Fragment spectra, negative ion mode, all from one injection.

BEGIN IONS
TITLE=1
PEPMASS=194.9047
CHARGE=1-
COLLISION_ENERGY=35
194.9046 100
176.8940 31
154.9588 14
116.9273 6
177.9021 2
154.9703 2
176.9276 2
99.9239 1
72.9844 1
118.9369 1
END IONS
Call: Reads as inorganic or metal-containing ion. Confidence 0.80. Retention 22.5 min.

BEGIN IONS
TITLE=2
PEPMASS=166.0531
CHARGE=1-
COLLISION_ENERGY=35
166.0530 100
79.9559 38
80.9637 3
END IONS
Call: Reads as inorganic or metal-containing ion. A better scan would help confirm this. Confidence 0.78. Retention 22.6 min.

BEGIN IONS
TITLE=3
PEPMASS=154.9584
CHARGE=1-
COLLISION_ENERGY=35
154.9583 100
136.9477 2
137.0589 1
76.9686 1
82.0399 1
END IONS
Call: Reads as inorganic or metal-containing ion. Confidence 0.80. Retention 22.5 min.

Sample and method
Sample origin: Mus musculus
MS platform: Thermo Q Exactive Orbitrap
Study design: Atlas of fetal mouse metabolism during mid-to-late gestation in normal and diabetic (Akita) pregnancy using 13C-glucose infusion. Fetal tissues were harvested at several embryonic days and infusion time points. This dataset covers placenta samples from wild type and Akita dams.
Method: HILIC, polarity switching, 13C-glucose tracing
Material: placenta
Genotype: wild type
Run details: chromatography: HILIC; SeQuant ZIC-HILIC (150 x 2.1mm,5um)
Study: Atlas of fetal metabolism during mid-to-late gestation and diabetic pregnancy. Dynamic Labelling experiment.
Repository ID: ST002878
